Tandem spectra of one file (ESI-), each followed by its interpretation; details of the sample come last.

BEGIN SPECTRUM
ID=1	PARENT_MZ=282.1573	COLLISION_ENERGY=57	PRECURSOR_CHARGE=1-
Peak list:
282.158 (999) C12H20N5O3- precursor; 145.098 (333) C6H13N2O2-; 160.171 (137); 81.045 (125) C4H5N2-; 108.056 (123) C5H6N3-
END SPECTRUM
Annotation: Tentatively Histidinyl-Lysine, NCCCCC(NC(=O)C(N)Cc1c[nH]cn1)C(=O)O or a related isomer (C12H21N5O3, [M-H]-). Observed at 185 s.
Chance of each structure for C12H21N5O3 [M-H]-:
Histidinyl-Lysine, NCCCCC(NC(=O)C(N)Cc1c[nH]cn1)C(=O)O (56%)
COCCNC(=O)C(C)NC(=O)C(N)c1cnn(C)c1 (3%)
not listed (41%)

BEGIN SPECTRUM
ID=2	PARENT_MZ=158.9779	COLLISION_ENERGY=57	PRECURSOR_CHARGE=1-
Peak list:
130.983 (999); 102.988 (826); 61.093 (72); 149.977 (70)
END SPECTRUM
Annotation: Likely magnesium adduct ion: MgC3H3O6-. A better scan would help confirm this. Observed at 184 s.

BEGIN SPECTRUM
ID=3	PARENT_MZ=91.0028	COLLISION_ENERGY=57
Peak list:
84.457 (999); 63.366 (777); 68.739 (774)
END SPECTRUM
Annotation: Ion formula probably C2H3O4-. Possibly formed in the source. Some main peaks are unassigned, so the spectrum may be mixed. Observed at 186 s.

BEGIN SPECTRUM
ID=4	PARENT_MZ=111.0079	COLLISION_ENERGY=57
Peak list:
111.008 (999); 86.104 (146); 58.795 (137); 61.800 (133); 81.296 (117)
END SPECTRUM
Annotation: Composition C5H3O3-; not identified further. A better scan would help confirm this. Observed at 189 s.

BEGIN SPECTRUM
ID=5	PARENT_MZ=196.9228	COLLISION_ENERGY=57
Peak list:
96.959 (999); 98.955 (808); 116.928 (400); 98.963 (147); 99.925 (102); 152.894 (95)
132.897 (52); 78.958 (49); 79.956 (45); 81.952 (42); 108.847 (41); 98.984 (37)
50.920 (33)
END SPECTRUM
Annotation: Reads as inorganic or metal-containing ion. Observed at 185 s.

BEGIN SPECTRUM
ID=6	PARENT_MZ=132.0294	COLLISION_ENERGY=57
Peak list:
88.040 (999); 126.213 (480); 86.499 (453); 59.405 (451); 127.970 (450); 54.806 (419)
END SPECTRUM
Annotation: Composition C4H6NO4-; not identified further. A better scan would help confirm this. Some main peaks are unassigned, so the spectrum may be mixed. Observed at 188 s.

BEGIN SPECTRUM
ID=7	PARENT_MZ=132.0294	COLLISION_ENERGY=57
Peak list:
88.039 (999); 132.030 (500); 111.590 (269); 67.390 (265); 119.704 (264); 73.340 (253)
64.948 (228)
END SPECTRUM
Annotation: Composition C4H6NO4-; not identified further. A better scan would help confirm this. Observed at 183 s.

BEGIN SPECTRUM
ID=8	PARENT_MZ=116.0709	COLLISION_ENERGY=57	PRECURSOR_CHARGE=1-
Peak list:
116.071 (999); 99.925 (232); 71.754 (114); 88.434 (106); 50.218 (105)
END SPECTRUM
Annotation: Composition C5H10NO2-; not identified further. A better scan would help confirm this. Observed at 189 s.

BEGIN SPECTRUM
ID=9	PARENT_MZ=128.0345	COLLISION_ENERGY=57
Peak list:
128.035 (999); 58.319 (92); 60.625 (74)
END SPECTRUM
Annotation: Ion formula probably C5H6NO3-. A better scan would help confirm this. Observed at 189 s.

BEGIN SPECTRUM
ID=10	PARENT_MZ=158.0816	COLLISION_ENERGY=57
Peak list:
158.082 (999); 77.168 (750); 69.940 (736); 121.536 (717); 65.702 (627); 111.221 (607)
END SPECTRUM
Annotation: Ion formula probably C7H12NO3-. A better scan would help confirm this. Some main peaks are unassigned, so the spectrum may be mixed. Observed at 188 s.

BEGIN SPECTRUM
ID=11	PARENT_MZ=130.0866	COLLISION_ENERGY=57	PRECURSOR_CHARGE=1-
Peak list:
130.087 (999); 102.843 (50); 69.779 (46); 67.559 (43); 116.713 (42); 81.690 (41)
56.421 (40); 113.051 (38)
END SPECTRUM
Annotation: Ion formula probably C6H12NO2-. A better scan would help confirm this. Observed at 188 s.

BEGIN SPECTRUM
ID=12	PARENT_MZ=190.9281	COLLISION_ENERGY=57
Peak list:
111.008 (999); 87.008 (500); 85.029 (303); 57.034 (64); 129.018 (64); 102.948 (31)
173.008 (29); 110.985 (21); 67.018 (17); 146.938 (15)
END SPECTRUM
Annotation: Reads as inorganic or metal-containing ion. A better scan would help confirm this. The spectrum may be mixed. Observed at 191 s.

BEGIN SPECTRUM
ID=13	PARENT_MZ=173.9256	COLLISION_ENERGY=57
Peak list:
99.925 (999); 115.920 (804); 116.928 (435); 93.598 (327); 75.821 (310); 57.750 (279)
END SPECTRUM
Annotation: Reads as metal adduct ion. Observed at 192 s.

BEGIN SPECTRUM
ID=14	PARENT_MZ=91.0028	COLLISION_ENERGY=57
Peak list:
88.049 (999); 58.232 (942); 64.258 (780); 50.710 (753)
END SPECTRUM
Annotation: Ion formula probably C2H3O4-. Possibly formed in the source. Some main peaks are unassigned, so the spectrum may be mixed. Observed at 191 s.

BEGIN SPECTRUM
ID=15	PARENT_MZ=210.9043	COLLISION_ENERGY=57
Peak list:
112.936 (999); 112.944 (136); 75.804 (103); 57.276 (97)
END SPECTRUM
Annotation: Reads as inorganic or metal-containing ion. A better scan would help confirm this. Observed at 185 s.

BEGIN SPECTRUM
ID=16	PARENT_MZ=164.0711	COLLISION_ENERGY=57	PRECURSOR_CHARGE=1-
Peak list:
147.044 (999) C9H7O2- (NH3 lost); 164.071 (808) C9H10NO2- precursor; 72.008 (376) C2H2NO2- (C7H8 lost); 61.363 (89); 91.757 (70); 85.178 (67)
50.694 (64)
END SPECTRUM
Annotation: Phenylalanine, NC(Cc1ccccc1)C(=O)O; C9H11NO2, [M-H]-. No standard was run. Likely class: Carboxylic acids and derivatives. Observed at 189 s.
Chance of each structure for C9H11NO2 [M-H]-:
Phenylalanine, NC(Cc1ccccc1)C(=O)O (97%)
not listed (3%)

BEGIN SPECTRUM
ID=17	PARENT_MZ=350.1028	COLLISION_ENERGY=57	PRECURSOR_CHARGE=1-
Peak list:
128.035 (999) C5H6NO3-; 221.059 (770) C15H9O2-; 196.088 (603); 100.487 (561); 81.570 (545)
END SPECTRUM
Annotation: Ion formula probably C20H16NO5-. A better scan would help confirm this. Observed at 186 s.

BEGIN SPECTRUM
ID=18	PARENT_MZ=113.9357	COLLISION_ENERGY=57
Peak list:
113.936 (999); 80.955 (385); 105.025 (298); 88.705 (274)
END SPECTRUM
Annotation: Reads as inorganic or metal-containing ion. A better scan would help confirm this. Observed at 185 s.

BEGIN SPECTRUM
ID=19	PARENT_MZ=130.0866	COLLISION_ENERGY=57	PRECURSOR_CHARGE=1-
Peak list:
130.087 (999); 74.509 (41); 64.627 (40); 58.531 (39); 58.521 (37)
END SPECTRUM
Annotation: Ion formula probably C6H12NO2-. A better scan would help confirm this. Observed at 184 s.

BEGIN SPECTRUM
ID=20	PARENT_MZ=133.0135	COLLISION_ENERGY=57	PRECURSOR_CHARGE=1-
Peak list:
115.003 (999) C4H3O4- (H2O lost); 71.013 (712) C3H3O2- (CH2O3 lost); 124.885 (295); 58.336 (279)
END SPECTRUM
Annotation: Composition C4H5O5-; not identified further. Observed at 186 s.

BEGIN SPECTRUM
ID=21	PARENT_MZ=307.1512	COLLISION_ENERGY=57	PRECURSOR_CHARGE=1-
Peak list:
145.098 (999) C6H13N2O2- (piece *NCCCCC(N)C(=O)O); 217.119 (138) C9H17N2O4- (piece *C(O)C(=O)CNCCCCC(N)C(=O)O); 307.152 (79) C12H23N2O7- precursor; 101.024 (70) C4H5O3-; 187.110 (50); 112.849 (44)
118.944 (34); 169.913 (34)
END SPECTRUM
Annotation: [M-H]- of C12H24N2O7, probably fructosyl-lysine, NC(CCCCNCC(=O)C(O)C(O)C(O)CO)C(=O)O. Likely class: Carboxylic acids and derivatives. Observed at 182 s.
Chance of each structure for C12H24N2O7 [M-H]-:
fructosyl-lysine, NC(CCCCNCC(=O)C(O)C(O)C(O)CO)C(=O)O (85%)
not listed (15%)

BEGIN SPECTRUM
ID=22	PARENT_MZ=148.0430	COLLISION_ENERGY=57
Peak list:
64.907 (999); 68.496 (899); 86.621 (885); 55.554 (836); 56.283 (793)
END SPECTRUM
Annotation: Ion formula probably C5H8NO4-. The selected precursor is its M+2 isotope peak. Observed at 188 s.

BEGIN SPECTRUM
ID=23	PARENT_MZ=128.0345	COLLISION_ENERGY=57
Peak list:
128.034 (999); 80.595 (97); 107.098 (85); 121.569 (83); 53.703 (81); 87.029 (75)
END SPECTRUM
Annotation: Ion formula probably C5H6NO3-. A better scan would help confirm this. Observed at 184 s.

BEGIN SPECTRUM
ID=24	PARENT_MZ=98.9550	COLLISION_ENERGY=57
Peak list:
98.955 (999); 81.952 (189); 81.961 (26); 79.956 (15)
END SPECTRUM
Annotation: Reads as inorganic or metal-containing ion. A better scan would help confirm this. Observed at 184 s.

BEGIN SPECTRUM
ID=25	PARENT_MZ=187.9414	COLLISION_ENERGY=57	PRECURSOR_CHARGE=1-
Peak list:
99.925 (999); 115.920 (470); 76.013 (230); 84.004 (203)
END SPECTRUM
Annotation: Reads as inorganic or metal-containing ion. Observed at 192 s.

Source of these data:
Instrument: Thermo Q Exactive HF hybrid Orbitrap
Study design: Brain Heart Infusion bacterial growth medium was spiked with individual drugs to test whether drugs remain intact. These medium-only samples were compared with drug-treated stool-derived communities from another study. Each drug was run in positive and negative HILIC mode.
Material: bacterial growth medium
Dose: 20 µM
Medium: Brain Heart Infusion
Run type: medium control
This injection: sample source: bacterial growth media
Data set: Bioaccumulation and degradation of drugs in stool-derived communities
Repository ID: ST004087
